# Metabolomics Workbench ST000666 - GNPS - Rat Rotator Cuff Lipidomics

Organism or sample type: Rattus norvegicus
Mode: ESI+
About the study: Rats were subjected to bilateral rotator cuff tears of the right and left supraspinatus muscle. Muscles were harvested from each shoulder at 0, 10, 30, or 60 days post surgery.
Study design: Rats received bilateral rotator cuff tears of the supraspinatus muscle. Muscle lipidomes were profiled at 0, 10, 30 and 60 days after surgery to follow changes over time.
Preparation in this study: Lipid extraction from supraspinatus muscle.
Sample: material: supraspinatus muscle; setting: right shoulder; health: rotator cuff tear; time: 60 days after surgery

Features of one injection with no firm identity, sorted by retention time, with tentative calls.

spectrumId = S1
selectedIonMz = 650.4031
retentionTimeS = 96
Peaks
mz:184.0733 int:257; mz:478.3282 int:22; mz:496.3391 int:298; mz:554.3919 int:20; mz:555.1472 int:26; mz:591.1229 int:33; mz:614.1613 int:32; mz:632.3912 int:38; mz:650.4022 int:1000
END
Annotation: A weak lead: PC 24:2;O2, C32H60NO10P, [M+H]+.
Peak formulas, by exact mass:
- m/z 184.0733 C5H15NO4P+
- m/z 478.3282 C24H49NO6P+ (loss of C8H12O4)
- m/z 496.3391 C24H51NO7P+ (loss of C8H10O3)
- m/z 632.3912 C32H59NO9P+ (loss of H2O)
- m/z 650.4022 C32H61NO10P+ (precursor)

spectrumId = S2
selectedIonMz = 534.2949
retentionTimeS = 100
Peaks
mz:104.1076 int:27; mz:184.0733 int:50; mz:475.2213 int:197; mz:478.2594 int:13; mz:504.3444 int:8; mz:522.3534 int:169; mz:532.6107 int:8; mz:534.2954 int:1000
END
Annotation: A weak lead: LPC 16:0, C24H50NO7P, [M+K]+. Another ion of the same compound would help confirm this.
Peak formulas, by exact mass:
- m/z 104.1076 C5H14NO+
- m/z 475.2213 C21H41KO7P+ (loss of C3H9N)
- m/z 534.2954 C24H50KNO7P+ (precursor)

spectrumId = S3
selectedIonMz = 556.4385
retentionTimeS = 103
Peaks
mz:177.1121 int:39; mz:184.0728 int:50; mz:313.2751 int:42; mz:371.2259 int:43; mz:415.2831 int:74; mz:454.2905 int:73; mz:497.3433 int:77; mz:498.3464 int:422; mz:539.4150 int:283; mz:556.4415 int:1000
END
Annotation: Composition C28H62NO9+; not identified further.

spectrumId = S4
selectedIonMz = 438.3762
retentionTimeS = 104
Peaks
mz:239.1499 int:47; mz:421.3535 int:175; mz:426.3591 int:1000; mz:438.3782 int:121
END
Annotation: Ion formula probably C23H52NO6+. This scan alone may not settle the call. Some main peaks are unassigned, so the spectrum may be mixed.

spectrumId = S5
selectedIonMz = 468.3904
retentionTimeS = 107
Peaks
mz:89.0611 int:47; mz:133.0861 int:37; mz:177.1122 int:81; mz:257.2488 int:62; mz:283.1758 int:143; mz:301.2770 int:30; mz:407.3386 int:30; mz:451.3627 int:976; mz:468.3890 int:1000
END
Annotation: Tentatively Hexaethylene glycol monododecyl ether, CCCCCCCCCCCCOCCOCCOCCOCCOCCOCCO or a related isomer (C24H50O7, [M+NH4]+). Class: Organooxygen compounds.
Peak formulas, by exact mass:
- m/z 257.2488 C16H33O2+
- m/z 283.1758 C12H27O7+ (loss of C12H27N)
- m/z 451.3627 C24H51O7+ (loss of NH3)
- m/z 468.3890 C24H54NO7+ (precursor)
Chance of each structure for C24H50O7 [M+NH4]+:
- Hexaethylene glycol monododecyl ether, CCCCCCCCCCCCOCCOCCOCCOCCOCCOCCO (0.53)
- not listed (0.47)

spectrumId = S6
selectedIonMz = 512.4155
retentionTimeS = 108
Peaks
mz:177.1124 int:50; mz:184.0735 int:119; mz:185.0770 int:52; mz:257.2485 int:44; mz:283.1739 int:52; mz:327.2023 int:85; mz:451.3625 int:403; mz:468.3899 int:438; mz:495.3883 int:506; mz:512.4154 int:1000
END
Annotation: Likely formula C26H54O8 ([M+NH4]+, ion C26H58NO8+). Class: Organooxygen compounds. This scan alone may not settle the call.
Peak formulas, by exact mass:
- m/z 177.1124 C8H17O4+
- m/z 184.0735 C9H12O4+•
- m/z 257.2485 C16H33O2+
- m/z 283.1739 C12H27O7+
- m/z 327.2023 C14H31O8+ (loss of C12H27N)
- m/z 451.3625 C24H51O7+ (loss of C2H7NO)
- m/z 495.3883 C26H55O8+ (loss of NH3)
- m/z 512.4154 C26H58NO8+ (precursor)
Chance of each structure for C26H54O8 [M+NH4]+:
- Dodecylheptaglycol, CCCCCCCCCCCCOCCOCCOCCOCCOCCOCCOCCO (0.41)
- not listed (0.59)

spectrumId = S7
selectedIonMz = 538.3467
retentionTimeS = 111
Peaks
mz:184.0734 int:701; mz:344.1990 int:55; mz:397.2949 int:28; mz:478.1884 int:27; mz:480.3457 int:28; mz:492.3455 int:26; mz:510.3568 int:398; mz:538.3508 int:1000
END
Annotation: Ion formula probably C26H53NO8P+. This scan alone may not settle the call.
Peak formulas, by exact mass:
- m/z 184.0734 C5H15NO4P+
- m/z 480.3457 C24H51NO6P+ (loss of C2H2O2)
- m/z 510.3568 C25H53NO7P+ (loss of CO)
- m/z 538.3508 C26H53NO8P+ (precursor)

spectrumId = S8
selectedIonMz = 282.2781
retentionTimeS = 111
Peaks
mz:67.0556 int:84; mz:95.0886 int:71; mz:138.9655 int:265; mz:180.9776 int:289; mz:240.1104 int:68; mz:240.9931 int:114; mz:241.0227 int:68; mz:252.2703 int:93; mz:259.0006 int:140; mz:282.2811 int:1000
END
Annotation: Ion formula probably C18H36NO+. This scan alone may not settle the call.
